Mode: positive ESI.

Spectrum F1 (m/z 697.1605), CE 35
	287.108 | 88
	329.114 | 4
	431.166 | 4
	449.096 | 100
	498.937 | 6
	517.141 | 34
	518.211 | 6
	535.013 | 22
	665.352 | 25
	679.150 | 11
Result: Tentative composition C30H33O19+. This scan alone may not settle the call. Retention time: 2334 s.

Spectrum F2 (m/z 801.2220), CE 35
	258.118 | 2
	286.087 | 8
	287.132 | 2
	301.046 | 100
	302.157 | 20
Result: Ion formula C38H41O19+; adduct and structure open. This scan alone may not settle the call. Some main peaks are unassigned, so the spectrum may be mixed. Retention time: 2335 s.

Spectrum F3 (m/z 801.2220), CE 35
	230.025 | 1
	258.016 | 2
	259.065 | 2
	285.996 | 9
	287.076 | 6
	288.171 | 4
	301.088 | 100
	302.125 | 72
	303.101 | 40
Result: Ion formula C38H41O19+; adduct and structure open. This scan alone may not settle the call. Retention time: 2336 s.

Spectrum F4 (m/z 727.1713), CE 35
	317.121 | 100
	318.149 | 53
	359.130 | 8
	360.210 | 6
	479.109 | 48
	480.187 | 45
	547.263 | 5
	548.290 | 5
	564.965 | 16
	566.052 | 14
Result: Ion formula C31H35O20+; adduct and structure open. This scan alone may not settle the call. Retention time: 2336 s.

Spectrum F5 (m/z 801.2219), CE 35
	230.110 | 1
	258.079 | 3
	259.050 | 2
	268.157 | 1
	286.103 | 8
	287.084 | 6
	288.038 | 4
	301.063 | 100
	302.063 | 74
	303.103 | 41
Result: Ion formula C38H41O19+; adduct and structure open. This scan alone may not settle the call. Retention time: 2337 s.

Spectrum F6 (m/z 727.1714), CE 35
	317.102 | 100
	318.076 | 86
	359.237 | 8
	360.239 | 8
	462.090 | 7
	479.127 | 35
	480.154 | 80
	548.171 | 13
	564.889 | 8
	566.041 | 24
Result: Ion formula C31H35O20+; adduct and structure open. This scan alone may not settle the call. Retention time: 2337 s.

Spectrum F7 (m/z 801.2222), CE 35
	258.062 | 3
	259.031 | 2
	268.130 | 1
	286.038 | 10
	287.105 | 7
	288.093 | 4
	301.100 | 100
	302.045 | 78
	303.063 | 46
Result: Ion formula C38H41O19+; adduct and structure open. This scan alone may not settle the call. Retention time: 2338 s.

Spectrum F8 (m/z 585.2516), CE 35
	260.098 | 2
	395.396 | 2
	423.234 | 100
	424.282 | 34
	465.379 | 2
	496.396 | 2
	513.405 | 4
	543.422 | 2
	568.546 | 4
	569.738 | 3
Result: Formula candidates: C22H42N4O12P+ 0.29. Retention time: 2339 s.

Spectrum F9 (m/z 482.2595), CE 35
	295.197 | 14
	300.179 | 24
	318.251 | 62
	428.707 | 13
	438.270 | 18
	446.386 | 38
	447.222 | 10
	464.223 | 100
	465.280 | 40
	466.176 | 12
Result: Mass differences fit H2O + NH3 to 447.222, CO2 to 438.270. Retention time: 2343 s.

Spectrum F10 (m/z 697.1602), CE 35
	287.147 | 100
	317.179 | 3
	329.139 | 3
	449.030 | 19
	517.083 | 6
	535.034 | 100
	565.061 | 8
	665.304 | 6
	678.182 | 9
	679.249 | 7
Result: Ion formula C30H33O19+; adduct and structure open. This scan alone may not settle the call. Retention time: 2356 s.

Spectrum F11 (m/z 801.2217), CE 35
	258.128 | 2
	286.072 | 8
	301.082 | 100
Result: Ion formula C38H41O19+; adduct and structure open. This scan alone may not settle the call. Some main peaks are unassigned, so the spectrum may be mixed. Retention time: 2357 s.

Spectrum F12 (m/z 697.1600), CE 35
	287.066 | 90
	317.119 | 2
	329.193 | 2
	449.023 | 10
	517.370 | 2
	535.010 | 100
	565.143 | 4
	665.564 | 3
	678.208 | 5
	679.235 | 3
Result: Ion formula C30H33O19+; adduct and structure open. This scan alone may not settle the call. Some main peaks are unassigned, so the spectrum may be mixed. Retention time: 2358 s.

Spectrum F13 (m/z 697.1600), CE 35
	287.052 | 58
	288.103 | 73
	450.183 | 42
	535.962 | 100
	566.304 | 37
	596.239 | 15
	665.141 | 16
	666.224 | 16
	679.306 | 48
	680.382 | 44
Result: Ion formula C30H33O19+; adduct and structure open. This scan alone may not settle the call. Some main peaks are unassigned, so the spectrum may be mixed. Retention time: 2359 s.

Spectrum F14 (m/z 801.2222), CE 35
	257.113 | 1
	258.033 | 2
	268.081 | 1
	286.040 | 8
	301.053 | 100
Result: Tentative composition C38H41O19+. This scan alone may not settle the call. Retention time: 2360 s.

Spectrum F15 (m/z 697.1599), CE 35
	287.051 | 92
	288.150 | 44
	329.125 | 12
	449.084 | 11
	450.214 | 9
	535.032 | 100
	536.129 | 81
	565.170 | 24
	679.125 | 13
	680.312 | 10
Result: Ion formula C30H33O19+; adduct and structure open. This scan alone may not settle the call. Retention time: 2361 s.

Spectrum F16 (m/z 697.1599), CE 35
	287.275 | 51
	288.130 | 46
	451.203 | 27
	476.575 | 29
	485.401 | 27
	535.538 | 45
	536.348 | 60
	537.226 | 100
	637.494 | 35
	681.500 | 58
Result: Ion formula C30H33O19+; adduct and structure open. This scan alone may not settle the call. Some main peaks are unassigned, so the spectrum may be mixed. Retention time: 2362 s.

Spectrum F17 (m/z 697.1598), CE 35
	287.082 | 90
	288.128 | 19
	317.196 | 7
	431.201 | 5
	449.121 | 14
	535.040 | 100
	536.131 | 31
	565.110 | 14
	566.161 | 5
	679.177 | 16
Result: Ion formula C30H33O19+; adduct and structure open. This scan alone may not settle the call. Retention time: 2362 s.

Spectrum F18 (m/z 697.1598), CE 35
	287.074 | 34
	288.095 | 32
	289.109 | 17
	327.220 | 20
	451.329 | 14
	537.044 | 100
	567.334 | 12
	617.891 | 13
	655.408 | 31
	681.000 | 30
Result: Ion formula C30H33O19+; adduct and structure open. This scan alone may not settle the call. Some main peaks are unassigned, so the spectrum may be mixed. Retention time: 2363 s.

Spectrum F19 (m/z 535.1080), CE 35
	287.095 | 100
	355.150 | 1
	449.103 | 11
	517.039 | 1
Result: Ion formula C24H23O14+; adduct and structure open. This scan alone may not settle the call. Retention time: 2363 s.

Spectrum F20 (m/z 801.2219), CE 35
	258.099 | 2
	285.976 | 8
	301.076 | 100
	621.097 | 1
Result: Likely formula C38H41O19 ([M]+, ion C38H41O19+). Class: Flavonoids. This scan alone may not settle the call. Retention time: 2364 s.
Structure candidates for C38H41O19 [M]+, most likely first: COc1cc(C=CC(=O)OCC2OC(Oc3cc4c(OC5OC(CO)C(O)C(O)C5O)cc(O)cc4[o+]c3-c3ccc(O)c(OC)c3)C(O)C(O)C2O)ccc1O (in silico) (7%); COc1cc(C=CC(=O)OCC2OC(OCC3OC(Oc4cc5c(O)cc(O)cc5[o+]c4-c4ccc(O)c(OC)c4)C(O)C(O)C3O)C(O)C(O)C2O)ccc1O (in silico) (3%); something else (90%)
Assigned peaks: 301.076 C9H17O11+

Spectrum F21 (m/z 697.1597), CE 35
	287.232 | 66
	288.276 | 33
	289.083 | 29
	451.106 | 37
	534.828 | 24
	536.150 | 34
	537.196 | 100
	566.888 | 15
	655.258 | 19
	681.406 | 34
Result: Ion formula C30H33O19+; adduct and structure open. This scan alone may not settle the call. Some main peaks are unassigned, so the spectrum may be mixed. Retention time: 2364 s.

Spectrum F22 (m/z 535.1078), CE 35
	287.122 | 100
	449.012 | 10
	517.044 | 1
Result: Ion formula C24H23O14+; adduct and structure open. This scan alone may not settle the call. Some main peaks are unassigned, so the spectrum may be mixed. Retention time: 2365 s.

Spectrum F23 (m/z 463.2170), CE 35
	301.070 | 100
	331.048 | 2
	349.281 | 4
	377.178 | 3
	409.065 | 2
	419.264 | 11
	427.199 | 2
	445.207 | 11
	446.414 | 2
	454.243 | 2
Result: Mass differences fit H2O to 445.207. Formula candidates: C22H31N4O7+ 0.23. Retention time: 2373 s.

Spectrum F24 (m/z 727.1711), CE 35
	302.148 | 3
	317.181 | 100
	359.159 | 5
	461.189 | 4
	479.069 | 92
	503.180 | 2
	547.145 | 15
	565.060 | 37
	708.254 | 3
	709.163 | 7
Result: Tentative composition C31H35O20+. This scan alone may not settle the call. Some main peaks are unassigned, so the spectrum may be mixed. Retention time: 2376 s.

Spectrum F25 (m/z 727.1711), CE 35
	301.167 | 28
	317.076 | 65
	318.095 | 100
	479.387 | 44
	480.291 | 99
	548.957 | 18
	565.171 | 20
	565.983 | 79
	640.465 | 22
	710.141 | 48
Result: Tentative composition C31H35O20+. This scan alone may not settle the call. Some main peaks are unassigned, so the spectrum may be mixed. Retention time: 2378 s.

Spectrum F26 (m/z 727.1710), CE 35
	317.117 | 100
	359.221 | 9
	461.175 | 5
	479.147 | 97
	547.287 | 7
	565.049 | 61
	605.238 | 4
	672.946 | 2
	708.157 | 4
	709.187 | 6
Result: Tentative composition C31H35O20+. This scan alone may not settle the call. Retention time: 2379 s.

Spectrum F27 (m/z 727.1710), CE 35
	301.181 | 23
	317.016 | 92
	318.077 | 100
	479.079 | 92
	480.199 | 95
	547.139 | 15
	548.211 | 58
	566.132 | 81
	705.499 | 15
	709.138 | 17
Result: Tentative composition C31H35O20+. This scan alone may not settle the call. Retention time: 2379 s.

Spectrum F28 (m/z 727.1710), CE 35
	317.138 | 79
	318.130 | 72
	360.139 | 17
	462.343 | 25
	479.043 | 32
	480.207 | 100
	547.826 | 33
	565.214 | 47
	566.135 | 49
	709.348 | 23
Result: Tentative composition C31H35O20+. This scan alone may not settle the call. Some main peaks are unassigned, so the spectrum may be mixed. Retention time: 2381 s.

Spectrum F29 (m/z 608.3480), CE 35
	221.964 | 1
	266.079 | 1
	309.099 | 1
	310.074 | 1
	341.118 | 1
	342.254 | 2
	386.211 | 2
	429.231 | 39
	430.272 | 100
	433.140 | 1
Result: Formula candidates: C38H46N3O4+ 0.31. Retention time: 2392 s.

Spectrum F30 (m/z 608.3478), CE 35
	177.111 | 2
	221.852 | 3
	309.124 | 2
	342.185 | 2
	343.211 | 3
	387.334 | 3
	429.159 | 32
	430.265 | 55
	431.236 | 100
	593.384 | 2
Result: No confident match or formula. Retention time: 2400 s.

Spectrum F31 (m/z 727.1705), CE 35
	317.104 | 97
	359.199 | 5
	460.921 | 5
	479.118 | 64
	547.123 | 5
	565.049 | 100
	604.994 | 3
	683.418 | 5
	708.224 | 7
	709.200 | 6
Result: Tentative composition C31H35O20+. This scan alone may not settle the call. Retention time: 2403 s.

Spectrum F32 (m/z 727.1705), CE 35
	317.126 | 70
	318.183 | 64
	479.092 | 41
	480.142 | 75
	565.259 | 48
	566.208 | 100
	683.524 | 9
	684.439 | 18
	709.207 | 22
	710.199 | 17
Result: Tentative composition C31H35O20+. This scan alone may not settle the call. Some main peaks are unassigned, so the spectrum may be mixed. Retention time: 2404 s.

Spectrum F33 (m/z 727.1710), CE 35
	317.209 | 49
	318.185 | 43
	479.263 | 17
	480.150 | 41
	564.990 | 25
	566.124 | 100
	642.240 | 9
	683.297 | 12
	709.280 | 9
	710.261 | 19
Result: Tentative composition C31H35O20+. This scan alone may not settle the call. Retention time: 2406 s.

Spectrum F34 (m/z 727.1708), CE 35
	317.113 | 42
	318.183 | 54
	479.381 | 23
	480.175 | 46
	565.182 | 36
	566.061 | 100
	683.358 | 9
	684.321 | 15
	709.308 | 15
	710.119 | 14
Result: Tentative composition C31H35O20+. This scan alone may not settle the call. Some main peaks are unassigned, so the spectrum may be mixed. Retention time: 2408 s.

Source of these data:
Listed for the study as a whole: Petroselinum crispum, blank sample
Acquired on: LTQ-FT (Thermo Fisher Scientific)
This injection: organism: Petroselinum crispum; treatment: greenhouse grown; tissue: shoot
Study: LC-MS analysis of parsley
Accession: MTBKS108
